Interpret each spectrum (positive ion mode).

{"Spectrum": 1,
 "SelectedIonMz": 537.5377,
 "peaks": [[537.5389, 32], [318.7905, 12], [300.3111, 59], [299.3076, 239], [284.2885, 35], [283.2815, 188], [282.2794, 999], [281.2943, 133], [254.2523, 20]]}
[M+H]+ of C34H68N2O2; a weak lead is N-[2-(hexadecanoylamino)ethyl]hexadecanamide, CCCCCCCCCCCCCCCC(=O)NCCNC(=O)CCCCCCCCCCCCCCC or something close to it. A better scan would help confirm this. Estimated probability 0.57. RT = 715 s.
Fragment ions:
- 537.5389 C34H69N2O2+ precursor
- 282.2794 C18H36NO+
- 281.2943 C18H37N2+
Possible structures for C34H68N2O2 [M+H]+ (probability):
- N-[2-(hexadecanoylamino)ethyl]hexadecanamide, CCCCCCCCCCCCCCCC(=O)NCCNC(=O)CCCCCCCCCCCCCCC: 0.57
- not listed: 0.43

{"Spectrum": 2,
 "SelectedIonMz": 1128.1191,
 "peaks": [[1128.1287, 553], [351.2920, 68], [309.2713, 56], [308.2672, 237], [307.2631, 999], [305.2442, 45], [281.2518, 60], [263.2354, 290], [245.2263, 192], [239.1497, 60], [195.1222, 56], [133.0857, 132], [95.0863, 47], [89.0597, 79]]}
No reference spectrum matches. Formula: undetermined. Fragments with one fitting formula: 133.0857 C6H13O3+, 89.0597 C4H9O2+. RT = 738 s

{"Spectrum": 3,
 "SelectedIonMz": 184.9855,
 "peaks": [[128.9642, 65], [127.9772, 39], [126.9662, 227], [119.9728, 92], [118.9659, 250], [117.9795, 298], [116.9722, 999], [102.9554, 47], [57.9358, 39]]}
Reads as inorganic or metal-containing ion. Estimated probability 0.80. RT = 755 s

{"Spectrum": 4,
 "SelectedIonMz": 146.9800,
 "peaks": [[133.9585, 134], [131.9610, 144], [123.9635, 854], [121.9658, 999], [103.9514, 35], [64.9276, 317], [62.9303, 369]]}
Reads as inorganic or metal-containing ion. Estimated probability 0.80. RT = 789 s

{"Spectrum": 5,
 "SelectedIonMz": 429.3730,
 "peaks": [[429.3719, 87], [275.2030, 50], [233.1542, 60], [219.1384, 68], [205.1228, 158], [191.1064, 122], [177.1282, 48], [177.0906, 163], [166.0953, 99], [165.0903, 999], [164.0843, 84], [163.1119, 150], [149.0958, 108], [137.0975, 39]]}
C29H49O2+; most likely C29H48O2 as [M+H]+. No structure assigned. Likely class: Prenol lipids. Estimated probability 0.73. RT = 792 s.
Fragment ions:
- 429.3719 C29H49O2+ precursor
- 233.1542 C15H21O2+ loss of C14H28
- 219.1384 C14H19O2+
- 205.1228 C13H17O2+
- 191.1064 C12H15O2+
- 177.1282 C12H17O+
- 177.0906 C11H13O2+
- 165.0903 C10H13O2+
- 163.1119 C11H15O+
- 149.0958 C10H13O+
Possible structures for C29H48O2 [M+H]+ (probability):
- C=C(C)CCCC(C)CCCC(C)CCCC1(C)CCc2c(C)c(O)c(C)c(C)c2O1: 0.30
- C=C(C)C(CCC(C)CCCC(C)C)CCC1(C)CCc2c(C)c(O)c(C)c(C)c2O1: 0.03
- not listed: 0.67

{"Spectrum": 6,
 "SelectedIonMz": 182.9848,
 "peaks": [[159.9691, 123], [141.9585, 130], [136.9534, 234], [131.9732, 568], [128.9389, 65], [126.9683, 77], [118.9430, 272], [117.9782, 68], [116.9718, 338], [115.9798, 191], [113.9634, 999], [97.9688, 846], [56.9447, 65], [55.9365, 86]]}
Reads as inorganic or metal-containing ion. Estimated probability 0.80. RT = 802 s

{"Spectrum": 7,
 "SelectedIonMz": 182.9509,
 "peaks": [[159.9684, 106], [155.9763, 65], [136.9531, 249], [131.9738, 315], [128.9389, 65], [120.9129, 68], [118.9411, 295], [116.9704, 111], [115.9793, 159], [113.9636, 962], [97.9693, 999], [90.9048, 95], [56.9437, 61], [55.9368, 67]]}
Reads as inorganic or metal-containing ion. Estimated probability 0.80. RT = 822 s

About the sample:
Source given for the study: food metagenome
Mass spectrometer: maXis
Setting: solid material, frozen
Food category: food_source_plant
Method: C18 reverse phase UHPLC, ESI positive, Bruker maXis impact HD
Material: Mixed_seeds
Extract: ethanol-water (19:1)
Data set: GFOP - Food - Beverage - Data set 1
